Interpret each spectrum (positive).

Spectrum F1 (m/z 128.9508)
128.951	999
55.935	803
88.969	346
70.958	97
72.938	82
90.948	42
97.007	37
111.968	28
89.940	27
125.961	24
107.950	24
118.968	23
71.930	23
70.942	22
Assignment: Likely inorganic or metal-containing ion. Confidence 0.80. Observed at 0.0 min.

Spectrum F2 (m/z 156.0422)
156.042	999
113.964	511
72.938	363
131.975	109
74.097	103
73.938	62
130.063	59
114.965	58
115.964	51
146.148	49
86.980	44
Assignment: Likely inorganic or metal-containing ion. This scan alone may not settle the call. Confidence 0.78. Observed at 0.0 min.

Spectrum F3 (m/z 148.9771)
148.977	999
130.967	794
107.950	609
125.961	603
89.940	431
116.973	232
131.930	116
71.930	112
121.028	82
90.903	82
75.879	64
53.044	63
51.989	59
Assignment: Likely inorganic or metal-containing ion. Confidence 0.80. Observed at 0.1 min.

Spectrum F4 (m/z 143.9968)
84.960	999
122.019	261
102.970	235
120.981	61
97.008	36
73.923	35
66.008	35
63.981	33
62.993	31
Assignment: Likely inorganic or metal-containing ion. Confidence 0.80. Observed at 0.2 min.

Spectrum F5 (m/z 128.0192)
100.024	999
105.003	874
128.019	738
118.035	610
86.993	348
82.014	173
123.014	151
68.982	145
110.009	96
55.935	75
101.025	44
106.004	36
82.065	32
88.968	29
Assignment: Probably not a sample metabolite as such: magnesium adduct ion, MgC3H6NO3+. Confidence 0.73. Observed at 0.2 min.

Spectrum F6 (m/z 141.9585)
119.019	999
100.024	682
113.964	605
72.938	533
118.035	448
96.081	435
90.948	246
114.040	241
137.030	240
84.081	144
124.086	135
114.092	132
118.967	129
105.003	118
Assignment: Likely inorganic or metal-containing ion. This scan alone may not settle the call. Confidence 0.78. Observed at 0.2 min.

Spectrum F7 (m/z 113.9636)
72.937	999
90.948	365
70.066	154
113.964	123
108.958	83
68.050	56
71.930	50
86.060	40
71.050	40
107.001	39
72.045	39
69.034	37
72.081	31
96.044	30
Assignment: Probably not a sample metabolite as such: iron adduct ion, FeC2H4NO+. Confidence 0.97. Observed at 0.2 min.

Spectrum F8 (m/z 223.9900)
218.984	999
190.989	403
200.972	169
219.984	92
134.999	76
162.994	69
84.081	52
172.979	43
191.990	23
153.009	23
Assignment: Likely metal adduct ion. Confidence 0.58. Observed at 0.2 min.

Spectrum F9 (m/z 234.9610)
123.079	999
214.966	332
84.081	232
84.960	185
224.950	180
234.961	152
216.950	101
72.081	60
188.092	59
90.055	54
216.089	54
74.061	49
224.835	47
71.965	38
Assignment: Likely inorganic or metal-containing ion. This scan alone may not settle the call. Confidence 0.78. Observed at 0.2 min.

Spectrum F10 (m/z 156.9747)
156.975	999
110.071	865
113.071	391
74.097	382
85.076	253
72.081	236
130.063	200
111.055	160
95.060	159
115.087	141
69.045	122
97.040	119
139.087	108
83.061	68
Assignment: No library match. No formula scored well. Observed at 0.2 min.

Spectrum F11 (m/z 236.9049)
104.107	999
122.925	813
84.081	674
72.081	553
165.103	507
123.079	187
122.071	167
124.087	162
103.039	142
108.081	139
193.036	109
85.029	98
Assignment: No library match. No formula scored well. Observed at 0.2 min.

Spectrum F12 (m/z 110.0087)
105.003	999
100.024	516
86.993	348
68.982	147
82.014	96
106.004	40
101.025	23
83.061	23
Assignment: Probably not a sample metabolite as such: magnesium adduct ion, MgC3H4NO2+. Confidence 0.96. Observed at 0.2 min.

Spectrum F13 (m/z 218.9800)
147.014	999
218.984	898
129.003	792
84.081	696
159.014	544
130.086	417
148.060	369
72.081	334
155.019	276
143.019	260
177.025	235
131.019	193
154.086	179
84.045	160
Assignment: Likely inorganic or metal-containing ion. This scan alone may not settle the call. Confidence 0.78. Observed at 0.2 min.

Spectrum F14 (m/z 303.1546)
303.155	999	precursor
213.124	634	C10H17N2O3+ loss of C3H6O3
243.170	180
123.092	110	C7H11N2+
84.081	59	C5H10N+
244.174	45
70.066	35	C4H8N+
114.066	35
129.102	26	C6H13N2O+
130.086	24
214.128	21
100.076	20
72.081	20
158.082	19
Assignment: Ion formula probably C13H23N2O6+. This scan alone may not settle the call. Confidence 0.72. Observed at 0.3 min.
Chance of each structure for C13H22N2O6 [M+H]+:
- Palythinol, COC1=C(NC(C)CO)CC(O)(CO)CC1=NCC(=O)O (0.10)
- COC1=C(NCCO)CC(O)(CO)CC1=[N+](C)CC(=O)[O-] (0.04)
- other (0.86)

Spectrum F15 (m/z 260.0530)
260.053	999	precursor
84.081	512	C5H10N+
114.066	331
129.102	260
70.065	247	C4H8N+
147.113	236
130.087	226	C6H12NO2+
86.097	211	C5H12N+
97.028	174	C5H5O2+
84.045	153	C4H6NO+
72.081	142	C4H10N+
214.072	85
169.098	82
236.941	78
Assignment: Ion formula probably C6H15NO8P+. The call may need more than this one scan. Confidence 0.82. Observed at 0.3 min.
Chance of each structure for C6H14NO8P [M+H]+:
- glycero-3-phosphoserine, NC(COP(=O)(O)OCC(O)CO)C(=O)O (0.52)
- NC(COP(=O)(O)OC(CO)CO)C(=O)O (0.03)
- other (0.45)

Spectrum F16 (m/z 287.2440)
100.076	999	C5H10NO+
171.149	839	C9H19N2O+
287.244	166	precursor
269.233	43	C14H29N4O+ loss of H2O
172.153	28
72.081	24
84.081	21
Assignment: Likely N1,N12-Diacetylspermine, CC(=O)NCCCNCCCCNCCCNC(C)=O (C14H30N4O2, [M+H]+). Class: Carboximidic acids and derivatives. Confidence 0.73. Observed at 0.3 min.
Chance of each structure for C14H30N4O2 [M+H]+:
- N1,N12-Diacetylspermine, CC(=O)NCCCNCCCCNCCCNC(C)=O (0.73)
- other (0.27)

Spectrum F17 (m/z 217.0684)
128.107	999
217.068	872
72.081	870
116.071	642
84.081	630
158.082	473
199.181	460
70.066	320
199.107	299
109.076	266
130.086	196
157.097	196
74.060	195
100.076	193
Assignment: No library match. No formula scored well. By mass alone: 109.076 C6H9N2+, 74.060 C3H8NO+, 70.066 C4H8N+. Observed at 0.3 min.

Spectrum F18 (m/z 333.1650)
333.167	999	precursor
243.134	377	C11H19N2O4+ loss of C3H6O3
84.081	248	C5H10N+
204.018	114
70.065	106	C4H8N+
116.071	82	C5H10NO2+
129.102	40	C6H13N2O+
130.087	38	C6H12NO2+
222.029	36
153.103	33	C8H13N2O+
114.067	32
214.095	31
315.048	27
136.063	26
Assignment: Likely formula C14H24N2O7 ([M+H]+, ion C14H25N2O7+). This scan alone may not settle the call. Confidence 0.73. Observed at 0.3 min.

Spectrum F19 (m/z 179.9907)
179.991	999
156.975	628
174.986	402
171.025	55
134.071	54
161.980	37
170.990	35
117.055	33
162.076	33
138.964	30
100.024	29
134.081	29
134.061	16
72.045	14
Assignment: Likely inorganic or metal-containing ion. This scan alone may not settle the call. Confidence 0.78. Observed at 0.3 min.

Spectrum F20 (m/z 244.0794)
244.079	999	precursor
84.081	586	C5H10N+
226.070	195	C8H13NNaO5+ loss of H2O
180.065	193
97.028	190	C5H5O2+
100.076	177	C5H10NO+
70.066	166	C4H8N+
81.034	142	C5H5O+
153.102	130
129.102	101
84.045	91	C4H6NO+
152.071	86	C8H10NO2+ loss of H5NaO4
114.066	82
180.113	73
Assignment: Likely formula C8H15NO6 ([M+Na]+, ion C8H15NNaO6+). Confidence 0.80. Observed at 0.3 min.
Chance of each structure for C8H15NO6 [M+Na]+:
- N-acetylglucosamine, CC(=O)NC1C(O)OC(CO)C(O)C1O (0.28)
- N-Acetyl-D-Mannosamine, CC(=O)NC(C=O)C(O)C(O)C(O)CO (0.07)
- other (0.65)

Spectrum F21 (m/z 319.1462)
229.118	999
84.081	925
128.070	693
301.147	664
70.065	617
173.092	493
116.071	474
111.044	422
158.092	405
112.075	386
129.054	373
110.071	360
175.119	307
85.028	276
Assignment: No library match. No formula scored well. By mass alone: 128.070 C6H10NO2+, 116.071 C5H10NO2+, 110.071 C5H8N3+, 85.028 C4H5O2+, 84.081 C5H10N+, 70.065 C4H8N+. Observed at 0.3 min.

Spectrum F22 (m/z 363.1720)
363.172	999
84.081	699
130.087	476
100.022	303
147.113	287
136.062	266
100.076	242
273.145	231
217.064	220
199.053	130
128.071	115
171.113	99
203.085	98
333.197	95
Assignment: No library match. No formula scored well. By mass alone: 171.113 C8H15N2O2+, 147.113 C6H15N2O2+, 136.062 C5H6N5+, 130.087 C6H12NO2+, 128.071 C6H10NO2+, 100.076 C5H10NO+, 84.081 C5H10N+. Observed at 0.3 min.

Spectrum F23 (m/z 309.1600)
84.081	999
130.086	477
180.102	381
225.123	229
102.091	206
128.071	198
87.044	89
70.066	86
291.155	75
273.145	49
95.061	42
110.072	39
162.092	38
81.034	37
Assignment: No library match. Formula candidates: C19H21N2O2+ 0.59. The first would be C19H20N2O2 as [M+H]+. If C19H21N2O2+: assigned ions: 180.102 C10H14NO2+, 130.086 C6H12NO2+, 128.071 C6H10NO2+, 102.091 C5H12NO+, 95.061 C5H7N2+, 87.044 C4H7O2+, 84.081 C5H10N+, 70.066 C4H8N+. Observed at 0.3 min.

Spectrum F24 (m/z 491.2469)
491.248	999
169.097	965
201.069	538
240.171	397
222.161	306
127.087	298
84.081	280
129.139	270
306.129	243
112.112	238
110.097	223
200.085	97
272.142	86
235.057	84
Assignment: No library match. No formula scored well. By mass alone: 169.097 C8H13N2O2+, 129.139 C7H17N2+, 127.087 C6H11N2O+, 112.112 C7H14N+, 110.097 C7H12N+, 84.081 C5H10N+. Observed at 0.3 min.

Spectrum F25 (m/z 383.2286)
383.230	999	precursor
84.081	357	C5H10N+
320.197	237	C17H26N3O3+ loss of CH5NO2
338.208	129	C17H28N3O4+ loss of CH3NO
191.118	128	C11H15N2O+
130.086	112	C6H12NO2+
254.150	104	C12H20N3O3+
275.175	93	C16H23N2O2+
58.066	76	C3H8N+
209.129	41	C11H17N2O2+
110.071	38	C5H8N3+
70.066	37	C4H8N+
239.112	33
128.071	31	C6H10NO2+
Assignment: Likely formula C18H30N4O5 ([M+H]+, ion C18H31N4O5+). Class: Carboxylic acids and derivatives. Confidence 0.90. Observed at 0.3 min.

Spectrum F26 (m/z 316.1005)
316.101	999	precursor
226.069	278	C8H13NNaO5+ loss of C3H6O3
84.081	243	C5H10N+
70.065	240	C4H8N+
244.081	190
114.066	120
130.086	58	C6H12NO2+
121.029	56	C7H5O2+
128.071	53	C6H10NO2+
298.090	52	C11H17NNaO7+ loss of H2O
116.071	47	C5H10NO2+
59.061	47
152.070	44	C8H10NO2+
208.058	41	C8H11NNaO4+
Assignment: Likely N-Acetylmuramic Acid, CC(=O)NC1C(O)OC(CO)C(O)C1OC(C)C(=O)O (C11H19NO8, [M+Na]+). Class: Organooxygen compounds. Confidence 0.74. Observed at 0.4 min.
Chance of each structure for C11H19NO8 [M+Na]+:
- N-Acetylmuramic Acid, CC(=O)NC1C(O)OC(CO)C(O)C1OC(C)C(=O)O (0.85)
- other (0.15)

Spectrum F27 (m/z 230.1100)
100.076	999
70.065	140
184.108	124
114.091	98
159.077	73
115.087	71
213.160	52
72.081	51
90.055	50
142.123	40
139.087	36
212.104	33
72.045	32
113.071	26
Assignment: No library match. No formula scored well. By mass alone: 115.087 C5H11N2O+, 100.076 C5H10NO+, 90.055 C3H8NO2+, 72.081 C4H10N+, 70.065 C4H8N+. Observed at 0.4 min.

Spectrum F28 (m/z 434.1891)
434.189	999	precursor
169.097	480	C8H13N2O2+
201.069	301
72.081	227	C4H10N+
127.087	197	C6H11N2O+
323.157	126	C12H27N4O2S2+
70.065	89	C4H8N+
416.178	83	C17H30N5O3S2+ loss of H2O
112.039	70	C5H6NO2+
112.112	60	C7H14N+
159.059	59	C6H11N2OS+
257.198	58	C12H25N4O2+
306.131	55	C12H24N3O2S2+
240.171	52	C12H22N3O2+
Assignment: Likely formula C17H31N5O4S2 ([M+H]+, ion C17H32N5O4S2+). Class: Carboxylic acids and derivatives. Confidence 0.87. Observed at 0.4 min.

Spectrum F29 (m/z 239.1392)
102.091	999	C5H12NO+
58.066	567	C3H8N+
239.140	186	precursor
140.034	186	C6H6NO3+ loss of C6H13N
150.055	156	C8H8NO2+ loss of C4H11NO
194.081	87	C10H12NO3+ loss of C2H7N
84.081	66	C5H10N+
224.091	54
101.060	39
87.044	26
179.057	25
176.071	25
222.077	24
136.076	21
Assignment: Likely formula C12H18N2O3 ([M+H]+, ion C12H19N2O3+). This scan alone may not settle the call. Confidence 0.84. Observed at 0.4 min.

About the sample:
Sample origin: Mus musculus
Instrument: Q Exactive
Preparation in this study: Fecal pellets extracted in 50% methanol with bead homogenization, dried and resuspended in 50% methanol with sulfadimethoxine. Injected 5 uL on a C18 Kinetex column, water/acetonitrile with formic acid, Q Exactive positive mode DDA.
Time: day 62
Strain: C57BL/6N
Social defeat: SD
Setting: normal light:dark cycle
Latitude and longitude as deposited: 40.10 N, 107.25 W
Material: feces
Treatment: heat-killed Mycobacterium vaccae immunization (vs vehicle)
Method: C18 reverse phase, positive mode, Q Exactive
Project: ONR Primary - Stool
Accession: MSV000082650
